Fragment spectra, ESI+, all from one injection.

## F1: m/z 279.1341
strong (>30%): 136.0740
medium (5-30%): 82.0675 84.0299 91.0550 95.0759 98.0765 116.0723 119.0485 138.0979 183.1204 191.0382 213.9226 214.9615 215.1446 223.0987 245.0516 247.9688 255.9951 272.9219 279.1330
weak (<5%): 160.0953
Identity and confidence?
Ion formula C14H19N2O4+; adduct and structure open. A better scan would help confirm this. tR 40 s.

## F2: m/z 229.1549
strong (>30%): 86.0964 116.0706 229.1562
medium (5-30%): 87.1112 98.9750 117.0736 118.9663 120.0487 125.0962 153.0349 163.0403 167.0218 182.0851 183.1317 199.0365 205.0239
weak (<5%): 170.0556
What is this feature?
Small ions: 125.0962 C8H13O+, 116.0706 C5H10NO2+, 86.0964 C5H12N+. Often a marker: 86.0964 (leucine or isoleucine immonium); isomers are possible. Candidate ion formulas, none certain: C11H21N2O3+ (score 0.29, explains 37%). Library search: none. tR 50 s.

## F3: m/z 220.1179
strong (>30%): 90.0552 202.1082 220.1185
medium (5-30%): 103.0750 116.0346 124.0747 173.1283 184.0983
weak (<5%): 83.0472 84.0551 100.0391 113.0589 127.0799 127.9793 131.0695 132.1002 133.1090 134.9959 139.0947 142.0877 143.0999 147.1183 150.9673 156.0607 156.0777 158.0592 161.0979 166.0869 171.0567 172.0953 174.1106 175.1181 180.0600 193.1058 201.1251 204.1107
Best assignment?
[M+H]+ of C9H17NO5, probably pantothenic acid, CC(C)(CO)C(O)C(=O)NCCC(=O)O. A better scan would help confirm this. tR 35 s.
Fragment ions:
m/z 90.0552 C3H8NO2+
m/z 103.0750 C5H11O2+ (piece *C(O)C(C)(C)CO)
m/z 116.0346 C4H6NO3+ (piece *C(=O)NCCC(=O)O)
m/z 124.0747 C7H10NO+ (C2H8O4 lost)
m/z 220.1185 C9H18NO5+ (precursor)
Candidates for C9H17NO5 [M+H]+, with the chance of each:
pantothenic acid, CC(C)(CO)C(O)C(=O)NCCC(=O)O: 0.87
none of these: 0.13

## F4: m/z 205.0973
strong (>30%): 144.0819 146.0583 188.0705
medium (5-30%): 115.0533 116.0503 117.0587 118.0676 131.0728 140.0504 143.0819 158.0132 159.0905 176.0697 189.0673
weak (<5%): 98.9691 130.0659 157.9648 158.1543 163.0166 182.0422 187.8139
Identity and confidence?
Ion formula C11H13N2O2+; adduct and structure open. A better scan would help confirm this. tR 55 s.

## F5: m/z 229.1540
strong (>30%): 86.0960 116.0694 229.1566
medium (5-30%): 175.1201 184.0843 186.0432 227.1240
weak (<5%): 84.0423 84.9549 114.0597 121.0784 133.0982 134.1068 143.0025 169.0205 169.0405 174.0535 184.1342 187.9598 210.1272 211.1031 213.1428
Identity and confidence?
Small ions: 116.0694 C5H10NO2+, 86.0960 C5H12N+. Often a marker: 86.0960 (leucine or isoleucine immonium); isomers are possible. Candidate ion formulas, none certain: C11H21N2O3+ (score 0.19, explains 37%). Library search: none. tR 48 s.

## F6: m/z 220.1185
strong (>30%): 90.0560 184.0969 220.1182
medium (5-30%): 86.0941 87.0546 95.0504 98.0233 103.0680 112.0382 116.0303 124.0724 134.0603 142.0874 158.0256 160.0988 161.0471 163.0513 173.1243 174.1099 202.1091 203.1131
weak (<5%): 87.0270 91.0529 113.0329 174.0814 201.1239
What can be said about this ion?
Ion formula C9H18NO5+; adduct and structure open. A better scan would help confirm this. tR 35 s.

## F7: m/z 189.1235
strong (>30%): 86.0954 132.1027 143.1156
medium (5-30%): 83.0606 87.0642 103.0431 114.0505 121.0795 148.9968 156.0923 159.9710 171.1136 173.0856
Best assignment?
Ion formula C8H17N2O3+; adduct and structure open. A better scan would help confirm this. tR 38 s.

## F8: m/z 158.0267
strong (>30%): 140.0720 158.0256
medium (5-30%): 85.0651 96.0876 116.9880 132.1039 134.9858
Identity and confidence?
Tentative composition C6H8NO2S+. A better scan would help confirm this. tR 37 s.

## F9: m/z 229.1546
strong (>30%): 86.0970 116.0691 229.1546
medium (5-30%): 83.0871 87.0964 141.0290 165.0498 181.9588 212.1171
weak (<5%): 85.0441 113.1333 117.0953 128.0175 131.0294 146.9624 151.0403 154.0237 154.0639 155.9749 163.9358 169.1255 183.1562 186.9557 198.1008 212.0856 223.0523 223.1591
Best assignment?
C11H21N2O3+; most likely C11H20N2O3 as [M+H]+. No structure assigned. tR 49 s.

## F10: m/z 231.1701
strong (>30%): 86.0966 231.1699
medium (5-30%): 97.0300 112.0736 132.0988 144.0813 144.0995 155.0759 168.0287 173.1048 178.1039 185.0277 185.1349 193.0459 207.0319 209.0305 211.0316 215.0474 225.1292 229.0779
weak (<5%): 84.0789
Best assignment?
C11H23N2O3+; most likely C11H22N2O3 as [M+H]+. No structure assigned. A better scan would help confirm this. tR 44 s.
Fragment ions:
m/z 86.0966 C5H12N+
m/z 231.1699 C11H23N2O3+ (precursor)
Candidates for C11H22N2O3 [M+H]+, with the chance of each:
CCCCNCC(=O)NC(C(=O)O)C(C)C: 0.30
Leucylvaline, CC(C)CC(N)C(=O)NC(C(=O)O)C(C)C: 0.11
H-Ile-Val-OH, CCC(C)C(N)C(=O)NC(C(=O)O)C(C)C: 0.06
Valylleucine, CC(C)CC(NC(=O)C(N)C(C)C)C(=O)O: 0.04
none of these: 0.49

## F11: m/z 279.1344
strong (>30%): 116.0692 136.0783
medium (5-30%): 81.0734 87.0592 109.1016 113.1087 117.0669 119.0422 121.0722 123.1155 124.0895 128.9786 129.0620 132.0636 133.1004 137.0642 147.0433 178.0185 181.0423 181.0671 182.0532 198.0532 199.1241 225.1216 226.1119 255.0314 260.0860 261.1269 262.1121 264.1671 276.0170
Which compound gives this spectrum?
Small ions: 133.1004 C10H13+, 116.0692 C5H10NO2+, 109.1016 C8H13+. No confident formula. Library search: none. tR 41 s.

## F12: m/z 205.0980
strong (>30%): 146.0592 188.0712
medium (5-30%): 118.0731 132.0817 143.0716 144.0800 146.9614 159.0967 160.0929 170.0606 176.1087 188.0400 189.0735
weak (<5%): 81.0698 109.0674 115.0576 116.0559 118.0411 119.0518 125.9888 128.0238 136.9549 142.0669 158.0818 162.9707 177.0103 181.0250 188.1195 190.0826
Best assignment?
[M+H]+ of C11H12N2O2, probably Tryptophan, NC(Cc1c[nH]c2ccccc12)C(=O)O. A better scan would help confirm this. tR 52 s.
Fragment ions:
m/z 144.0800 C10H10N+ (CH3NO2 lost)
m/z 146.0592 C9H8NO+ (C2H5NO lost)
m/z 188.0712 C11H10NO2+ (NH3 lost)
Candidates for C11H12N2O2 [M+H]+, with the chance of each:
Tryptophan, NC(Cc1c[nH]c2ccccc12)C(=O)O: 0.79
none of these: 0.21

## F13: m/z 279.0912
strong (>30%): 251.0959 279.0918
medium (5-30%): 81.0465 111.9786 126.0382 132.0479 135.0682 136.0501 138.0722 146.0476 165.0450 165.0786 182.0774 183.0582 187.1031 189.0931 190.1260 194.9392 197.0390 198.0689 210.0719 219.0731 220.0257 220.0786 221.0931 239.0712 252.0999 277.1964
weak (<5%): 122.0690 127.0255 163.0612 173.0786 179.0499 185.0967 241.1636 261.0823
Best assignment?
Neutral losses: CO to 251.0959. Candidate ion formulas, none certain: C12H15N4O2S+ (score 0.32, explains 55%). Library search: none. tR 33 s.

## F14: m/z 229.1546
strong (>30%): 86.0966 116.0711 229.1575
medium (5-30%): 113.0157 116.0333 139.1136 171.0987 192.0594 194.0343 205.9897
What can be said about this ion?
Candidate ion formulas, none certain: C11H21N2O3+ (score 0.55, explains 57%). Top candidate: [M+H]+ of C11H20N2O3. Under C11H21N2O3+: assigned ions: 116.0711 C5H10NO2+, 116.0333 C4H6NO3+, 86.0966 C5H12N+. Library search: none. tR 60 s.

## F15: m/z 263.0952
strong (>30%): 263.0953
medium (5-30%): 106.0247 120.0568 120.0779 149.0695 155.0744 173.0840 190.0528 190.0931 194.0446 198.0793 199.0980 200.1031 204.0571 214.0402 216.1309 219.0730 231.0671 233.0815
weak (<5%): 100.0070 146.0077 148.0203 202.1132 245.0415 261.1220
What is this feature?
Tentative composition C12H15N4OS+. tR 34 s.

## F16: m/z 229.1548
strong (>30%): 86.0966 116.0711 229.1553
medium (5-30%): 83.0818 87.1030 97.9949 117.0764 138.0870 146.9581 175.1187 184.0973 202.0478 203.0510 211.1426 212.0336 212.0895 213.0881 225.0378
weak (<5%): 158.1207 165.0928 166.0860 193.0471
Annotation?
C11H21N2O3+; most likely C11H20N2O3 as [M+H]+. No structure assigned. tR 50 s.
Fragment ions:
m/z 86.0966 C5H12N+
m/z 116.0711 C5H10NO2+
m/z 166.0860 C9H12NO2+ (C2H9NO lost)
m/z 184.0973 C9H14NO3+ (C2H7N lost)
m/z 211.1426 C11H19N2O2+ (H2O lost)
m/z 229.1553 C11H21N2O3+ (precursor)
Candidates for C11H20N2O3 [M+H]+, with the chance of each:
H-Ile-Pro-OH, CCC(C)C(N)C(=O)N1CCCC1C(=O)O: 0.13
Leucylproline, CC(C)CC(N)C(=O)N1CCCC1C(=O)O: 0.05
none of these: 0.82

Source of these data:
Source: Homo sapiens
MS platform: maXis
Run details: extract: methanol-water (1:1); method: reverse phase C18, ESI positive, maXis II; clinical group: healthy; material: feces
Dataset: twin study
Tags: fecal, NAFLD, twins
